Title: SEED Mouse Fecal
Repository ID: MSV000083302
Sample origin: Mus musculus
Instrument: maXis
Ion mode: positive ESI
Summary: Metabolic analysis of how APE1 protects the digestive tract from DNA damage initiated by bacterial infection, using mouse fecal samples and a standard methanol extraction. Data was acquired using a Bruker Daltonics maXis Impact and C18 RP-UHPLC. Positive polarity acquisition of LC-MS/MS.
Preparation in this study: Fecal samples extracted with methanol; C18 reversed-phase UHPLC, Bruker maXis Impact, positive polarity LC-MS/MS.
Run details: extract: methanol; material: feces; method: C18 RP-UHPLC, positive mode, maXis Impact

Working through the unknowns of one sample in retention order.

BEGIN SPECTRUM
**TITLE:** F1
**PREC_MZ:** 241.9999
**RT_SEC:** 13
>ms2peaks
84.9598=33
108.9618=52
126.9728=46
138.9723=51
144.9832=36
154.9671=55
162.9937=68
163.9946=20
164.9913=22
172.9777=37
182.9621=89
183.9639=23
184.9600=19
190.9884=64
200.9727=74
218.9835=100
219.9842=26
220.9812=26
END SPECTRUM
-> Likely inorganic or metal-containing ion.

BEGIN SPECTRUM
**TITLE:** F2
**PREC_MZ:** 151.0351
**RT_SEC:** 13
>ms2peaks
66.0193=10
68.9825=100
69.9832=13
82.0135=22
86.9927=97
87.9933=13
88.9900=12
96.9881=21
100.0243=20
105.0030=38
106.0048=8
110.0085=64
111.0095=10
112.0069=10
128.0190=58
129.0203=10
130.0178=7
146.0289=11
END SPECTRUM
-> Likely magnesium adduct ion: MgC5H7N2O2+.

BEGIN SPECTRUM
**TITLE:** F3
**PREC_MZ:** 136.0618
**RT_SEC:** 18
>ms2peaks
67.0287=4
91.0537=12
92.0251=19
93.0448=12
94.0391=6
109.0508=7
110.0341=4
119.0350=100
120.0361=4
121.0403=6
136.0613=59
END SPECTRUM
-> Ion formula C5H6N5+; adduct and structure open. A better scan would help confirm this.
Peak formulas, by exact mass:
136.0613 precursor
119.0350 C5H3N4+
109.0508 C4H5N4+
94.0391 C4H4N3+
67.0287 C3H3N2+

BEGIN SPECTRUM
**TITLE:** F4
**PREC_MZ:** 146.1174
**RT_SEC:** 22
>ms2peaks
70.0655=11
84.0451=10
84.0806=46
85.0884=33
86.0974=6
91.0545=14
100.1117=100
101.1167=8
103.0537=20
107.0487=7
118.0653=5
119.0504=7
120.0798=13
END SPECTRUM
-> Ion formula C7H16NO2+; adduct and structure open. Class: Carboxylic acids and derivatives. A better scan would help confirm this.
Peak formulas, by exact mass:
100.1117 C6H14N+
84.0806 C5H10N+
70.0655 C4H8N+

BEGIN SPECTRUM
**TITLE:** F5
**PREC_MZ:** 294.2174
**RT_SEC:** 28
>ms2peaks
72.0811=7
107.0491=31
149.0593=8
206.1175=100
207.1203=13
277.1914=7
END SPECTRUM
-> Ion formula probably C16H28N3O2+.

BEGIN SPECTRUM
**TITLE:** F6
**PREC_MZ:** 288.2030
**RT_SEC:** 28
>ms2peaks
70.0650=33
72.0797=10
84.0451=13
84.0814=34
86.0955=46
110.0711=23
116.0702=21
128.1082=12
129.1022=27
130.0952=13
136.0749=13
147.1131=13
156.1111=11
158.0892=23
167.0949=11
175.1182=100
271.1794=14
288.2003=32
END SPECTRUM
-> Ion formula probably C12H26N5O3+.
Peak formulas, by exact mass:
288.2003 precursor
175.1182 C6H15N4O2+
136.0749 C8H10NO+
129.1022 C6H13N2O+
116.0702 C5H10NO2+
110.0711 C5H8N3+
86.0955 C5H12N+
72.0797 C4H10N+
70.0650 C4H8N+
Candidates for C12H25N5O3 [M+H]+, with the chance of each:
LR dipeptide, CC(C)CC(N)C(=O)NC(CCCN=C(N)N)C(=O)O: 0.37
isoleucylarginine, CCC(C)C(N)C(=O)NC(CCCN=C(N)N)C(=O)O: 0.08
something else: 0.55

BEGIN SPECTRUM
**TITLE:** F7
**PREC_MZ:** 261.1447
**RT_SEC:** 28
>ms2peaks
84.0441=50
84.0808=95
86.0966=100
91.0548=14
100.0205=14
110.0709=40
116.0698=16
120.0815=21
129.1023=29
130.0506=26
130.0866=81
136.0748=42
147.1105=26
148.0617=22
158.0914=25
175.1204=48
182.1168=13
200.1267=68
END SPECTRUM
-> C11H21N2O5+; most likely C11H20N2O5 as [M+H]+. No structure assigned. A better scan would help confirm this.
Peak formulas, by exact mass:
200.1267 C10H18NO3+
182.1168 C10H16NO2+
148.0617 C8H8N2O+•
136.0748 C8H10NO+
129.1023 C6H13N2O+
116.0698 C5H10NO2+
86.0966 C5H12N+
84.0808 C5H10N+
84.0441 C4H6NO+

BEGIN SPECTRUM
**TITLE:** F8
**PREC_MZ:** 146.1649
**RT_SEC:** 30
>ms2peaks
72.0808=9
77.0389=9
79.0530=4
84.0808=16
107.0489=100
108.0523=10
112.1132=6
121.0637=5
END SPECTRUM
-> Ion formula C7H20N3+; adduct and structure open. Much of the strong signal is not assigned to this ion.

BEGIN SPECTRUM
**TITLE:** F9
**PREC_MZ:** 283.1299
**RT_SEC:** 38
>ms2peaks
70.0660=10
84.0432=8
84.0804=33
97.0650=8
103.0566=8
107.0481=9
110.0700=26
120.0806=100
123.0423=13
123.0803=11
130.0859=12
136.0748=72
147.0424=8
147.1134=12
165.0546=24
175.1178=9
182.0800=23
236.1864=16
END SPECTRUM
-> Fragments with one fitting formula: 136.0748 C8H10NO+, 130.0859 C6H12NO2+, 123.0803 C8H11O+, 120.0806 C8H10N+, 110.0700 C5H8N3+, 97.0650 C6H9O+, 84.0804 C5H10N+, 84.0432 C4H6NO+. Often a marker: 136.0748 (tyrosine immonium), 120.0806 (phenylalanine immonium), 110.0700 (histidine immonium); isomers are possible.

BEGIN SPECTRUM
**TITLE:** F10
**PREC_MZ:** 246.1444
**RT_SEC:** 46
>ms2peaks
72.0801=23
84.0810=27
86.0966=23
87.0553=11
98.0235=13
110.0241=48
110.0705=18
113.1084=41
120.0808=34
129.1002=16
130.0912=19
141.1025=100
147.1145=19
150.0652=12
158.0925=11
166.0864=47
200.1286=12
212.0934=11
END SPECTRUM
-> Ion formula C10H20N3O4+; adduct and structure open. A better scan would help confirm this.

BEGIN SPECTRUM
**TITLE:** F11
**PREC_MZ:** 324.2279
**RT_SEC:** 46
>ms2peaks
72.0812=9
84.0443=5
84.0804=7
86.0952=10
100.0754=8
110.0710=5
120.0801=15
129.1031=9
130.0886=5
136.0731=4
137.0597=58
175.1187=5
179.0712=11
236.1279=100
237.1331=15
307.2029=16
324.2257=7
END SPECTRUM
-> C17H30N3O3+; most likely C17H29N3O3 as [M+H]+. No structure assigned.
Peak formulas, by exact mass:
324.2257 precursor
236.1279 C13H18NO3+
137.0597 C8H9O2+
120.0801 C8H10N+
110.0710 C5H8N3+
100.0754 C5H10NO+
86.0952 C5H12N+
84.0804 C5H10N+
84.0443 C4H6NO+
72.0812 C4H10N+
Candidates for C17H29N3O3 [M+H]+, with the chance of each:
COc1cc(CCC(=O)NCCCNCCCCN)ccc1O (in silico): 0.07
COc1ccc(CCC(=O)NCCCNCCCCN)cc1O (in silico): 0.04
COc1cc(CCC(=O)NCCCCNCCCN)ccc1O (in silico): 0.03
something else: 0.86

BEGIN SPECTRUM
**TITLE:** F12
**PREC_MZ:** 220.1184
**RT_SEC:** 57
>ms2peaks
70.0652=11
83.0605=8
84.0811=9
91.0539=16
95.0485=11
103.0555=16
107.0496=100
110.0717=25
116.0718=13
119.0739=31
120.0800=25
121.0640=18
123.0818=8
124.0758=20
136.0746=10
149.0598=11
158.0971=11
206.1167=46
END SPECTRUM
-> Fragments with one fitting formula: 83.0605 C4H7N2+, 70.0652 C4H8N+.

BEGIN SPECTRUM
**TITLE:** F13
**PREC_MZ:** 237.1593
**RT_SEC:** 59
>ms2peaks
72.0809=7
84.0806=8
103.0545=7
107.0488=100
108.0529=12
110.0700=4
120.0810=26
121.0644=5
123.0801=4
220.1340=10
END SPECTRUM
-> [M+H]+ of C13H20N2O2, probably N-(4-aminobutyl)-3-(4-hydroxyphenyl)propanimidic acid, NCCCCNC(=O)CCc1ccc(O)cc1.
Peak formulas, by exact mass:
123.0801 C8H11O+ (*CCc1ccc(O)cc1)
121.0644 C8H9O+ (*CCc1ccc(O)cc1)
120.0810 C8H10N+
107.0488 C7H7O+ hydroxybenzyl
103.0545 C8H7+
84.0806 C5H10N+
72.0809 C4H10N+ (*CCCCN)
Candidates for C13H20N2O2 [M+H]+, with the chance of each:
N-(4-aminobutyl)-3-(4-hydroxyphenyl)propanimidic acid, NCCCCNC(=O)CCc1ccc(O)cc1: 0.71
something else: 0.29

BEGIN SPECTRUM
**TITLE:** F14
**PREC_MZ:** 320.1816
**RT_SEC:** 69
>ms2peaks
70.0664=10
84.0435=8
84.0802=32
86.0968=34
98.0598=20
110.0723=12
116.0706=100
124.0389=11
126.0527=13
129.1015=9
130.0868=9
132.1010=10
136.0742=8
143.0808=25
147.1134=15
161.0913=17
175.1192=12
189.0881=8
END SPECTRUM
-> C13H26N3O6+; most likely C13H25N3O6 as [M+H]+. No structure assigned.
Peak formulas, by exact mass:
161.0913 C6H13N2O3+
143.0808 C6H11N2O2+
136.0742 C8H10NO+
132.1010 C6H14NO2+
129.1015 C6H13N2O+
124.0389 C6H6NO2+
116.0706 C5H10NO2+
98.0598 C5H8NO+
86.0968 C5H12N+
84.0802 C5H10N+
84.0435 C4H6NO+
Candidates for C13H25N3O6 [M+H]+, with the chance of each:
Ser-Thr-Ile, CCC(C)C(NC(=O)C(NC(=O)C(N)CO)C(C)O)C(=O)O: 0.14
Ser-Thr-Leu, CC(C)CC(NC(=O)C(NC(=O)C(N)CO)C(C)O)C(=O)O: 0.10
something else: 0.76

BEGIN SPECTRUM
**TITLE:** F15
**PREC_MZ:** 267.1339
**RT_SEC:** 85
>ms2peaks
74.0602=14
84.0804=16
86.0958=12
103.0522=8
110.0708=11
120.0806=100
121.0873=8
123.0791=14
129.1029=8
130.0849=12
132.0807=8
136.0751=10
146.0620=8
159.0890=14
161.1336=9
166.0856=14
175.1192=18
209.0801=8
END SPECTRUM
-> C13H19N2O4+; most likely C13H18N2O4 as [M+H]+. No structure assigned. A better scan would help confirm this.
Peak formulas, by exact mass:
209.0801 C11H13O4+
166.0856 C9H12NO2+
136.0751 C8H10NO+
132.0807 C9H10N+
130.0849 C6H12NO2+
123.0791 C8H11O+
120.0806 C8H10N+
86.0958 C5H12N+
84.0804 C5H10N+
74.0602 C3H8NO+
Candidates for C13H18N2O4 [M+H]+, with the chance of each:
H-Thr-Phe-OH, CC(O)C(N)C(=O)NC(Cc1ccccc1)C(=O)O: 0.17
something else: 0.83

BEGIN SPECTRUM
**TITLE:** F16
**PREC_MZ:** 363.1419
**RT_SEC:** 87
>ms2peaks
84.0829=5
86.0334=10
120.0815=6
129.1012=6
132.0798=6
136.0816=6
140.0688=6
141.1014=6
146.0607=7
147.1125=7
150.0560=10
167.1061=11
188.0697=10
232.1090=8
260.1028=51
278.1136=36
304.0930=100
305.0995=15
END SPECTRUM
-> Fragments with one fitting formula: 141.1014 C7H13N2O+, 132.0798 C9H10N+.

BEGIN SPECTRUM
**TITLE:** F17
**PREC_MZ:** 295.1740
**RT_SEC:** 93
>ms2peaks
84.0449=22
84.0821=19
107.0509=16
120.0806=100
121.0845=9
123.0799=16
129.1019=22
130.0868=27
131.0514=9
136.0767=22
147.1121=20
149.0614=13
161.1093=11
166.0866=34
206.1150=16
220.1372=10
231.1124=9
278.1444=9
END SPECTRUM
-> Fragments with one fitting formula: 147.1121 C6H15N2O2+, 129.1019 C6H13N2O+, 123.0799 C8H11O+.

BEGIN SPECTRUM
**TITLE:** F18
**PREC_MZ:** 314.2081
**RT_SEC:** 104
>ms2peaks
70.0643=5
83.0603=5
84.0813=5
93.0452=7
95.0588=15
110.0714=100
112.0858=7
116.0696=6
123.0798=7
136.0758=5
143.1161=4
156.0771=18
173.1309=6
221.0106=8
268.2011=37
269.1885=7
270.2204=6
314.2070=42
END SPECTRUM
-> Ion formula probably C15H28N3O4+.
Peak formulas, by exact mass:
314.2070 precursor
268.2011 C14H26N3O2+
173.1309 C13H17+
136.0758 C8H10NO+
123.0798 C8H11O+
116.0696 C5H10NO2+
112.0858 C5H10N3+
110.0714 C5H8N3+
93.0452 C5H5N2+
84.0813 C5H10N+
83.0603 C4H7N2+
70.0643 C4H8N+

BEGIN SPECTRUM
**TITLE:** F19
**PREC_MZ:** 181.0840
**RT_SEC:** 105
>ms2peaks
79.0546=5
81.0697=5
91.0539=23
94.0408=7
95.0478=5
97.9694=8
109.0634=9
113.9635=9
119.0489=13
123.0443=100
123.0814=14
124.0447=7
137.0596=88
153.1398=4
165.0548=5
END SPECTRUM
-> Fragments with one fitting formula: 137.0596 C8H9O2+, 91.0539 C7H7+, 81.0697 C6H9+. Often a marker: 91.0539 (benzyl or tropylium); isomers are possible.

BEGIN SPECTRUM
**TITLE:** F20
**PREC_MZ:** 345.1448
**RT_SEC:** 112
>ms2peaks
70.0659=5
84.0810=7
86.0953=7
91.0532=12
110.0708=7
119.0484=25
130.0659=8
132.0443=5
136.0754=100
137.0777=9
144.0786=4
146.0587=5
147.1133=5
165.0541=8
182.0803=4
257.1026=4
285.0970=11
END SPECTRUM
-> [M+H]+ of C18H20N2O5; a weak lead is Tyr-Tyr, NC(Cc1ccc(O)cc1)C(=O)NC(Cc1ccc(O)cc1)C(=O)O or something close to it.
Peak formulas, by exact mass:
285.0970 C16H15NO4+•
182.0803 C9H12NO3+
165.0541 C9H9O3+
146.0587 C9H8NO+
136.0754 C8H10NO+
132.0443 C8H6NO+
119.0484 C8H7O+
91.0532 C7H7+
86.0953 C5H12N+
84.0810 C5H10N+
Candidates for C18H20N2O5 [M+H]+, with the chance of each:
Tyr-Tyr, NC(Cc1ccc(O)cc1)C(=O)NC(Cc1ccc(O)cc1)C(=O)O: 0.69
something else: 0.31

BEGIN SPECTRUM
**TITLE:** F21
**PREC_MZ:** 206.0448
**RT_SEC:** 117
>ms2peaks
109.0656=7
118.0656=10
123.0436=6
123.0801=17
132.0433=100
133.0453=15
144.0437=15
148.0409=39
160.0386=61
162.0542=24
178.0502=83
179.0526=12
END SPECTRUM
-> C10H8NO4+; most likely C10H7NO4 as [M+H]+. No structure assigned. A better scan would help confirm this.
Peak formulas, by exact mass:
162.0542 C9H8NO2+
160.0386 C9H6NO2+
144.0437 C9H6NO+
132.0433 C8H6NO+
123.0436 C7H7O2+
Candidates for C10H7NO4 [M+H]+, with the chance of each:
xanthurenic acid, O=C(O)c1cc(O)c2cccc(O)c2n1: 0.42
6-hydroxykynurenic acid, O=C(O)c1cc(=O)c2cc(O)ccc2[nH]1: 0.03
something else: 0.55

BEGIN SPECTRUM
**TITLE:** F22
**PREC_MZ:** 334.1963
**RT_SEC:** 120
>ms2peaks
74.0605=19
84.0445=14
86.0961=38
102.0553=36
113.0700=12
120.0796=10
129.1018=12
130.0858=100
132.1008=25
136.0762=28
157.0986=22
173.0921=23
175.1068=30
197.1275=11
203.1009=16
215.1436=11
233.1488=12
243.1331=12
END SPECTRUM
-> Neutral losses: C3H9NO2 to 243.1331. Fragments with one fitting formula: 130.0858 C6H12NO2+, 129.1018 C6H13N2O+, 120.0796 C8H10N+, 113.0700 C5H9N2O+, 86.0961 C5H12N+, 84.0445 C4H6NO+. Often a marker: 86.0961 (leucine or isoleucine immonium); isomers are possible.

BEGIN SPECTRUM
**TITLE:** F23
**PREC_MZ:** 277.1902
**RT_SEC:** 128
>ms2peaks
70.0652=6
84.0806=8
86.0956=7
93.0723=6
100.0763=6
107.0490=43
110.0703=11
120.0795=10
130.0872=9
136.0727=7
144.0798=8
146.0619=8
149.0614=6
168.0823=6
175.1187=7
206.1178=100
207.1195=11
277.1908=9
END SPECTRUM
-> Fragments with one fitting formula: 144.0798 C10H10N+, 120.0795 C8H10N+, 107.0490 C7H7O+, 86.0956 C5H12N+, 84.0806 C5H10N+, 70.0652 C4H8N+.

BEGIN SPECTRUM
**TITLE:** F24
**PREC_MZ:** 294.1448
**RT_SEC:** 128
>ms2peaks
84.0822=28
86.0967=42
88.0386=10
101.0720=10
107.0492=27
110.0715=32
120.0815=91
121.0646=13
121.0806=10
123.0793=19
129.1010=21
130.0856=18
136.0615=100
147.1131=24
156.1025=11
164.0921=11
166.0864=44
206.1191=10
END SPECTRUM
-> Fragments with one fitting formula: 130.0856 C6H12NO2+, 121.0646 C8H9O+, 107.0492 C7H7O+, 88.0386 C3H6NO2+, 86.0967 C5H12N+. Often a marker: 86.0967 (leucine or isoleucine immonium); isomers are possible.

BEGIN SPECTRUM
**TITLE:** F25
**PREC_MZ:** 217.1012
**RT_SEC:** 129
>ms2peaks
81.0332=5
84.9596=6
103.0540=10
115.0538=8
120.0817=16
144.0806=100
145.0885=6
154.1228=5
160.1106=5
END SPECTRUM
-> Fragments with one fitting formula: 81.0332 C5H5O+.
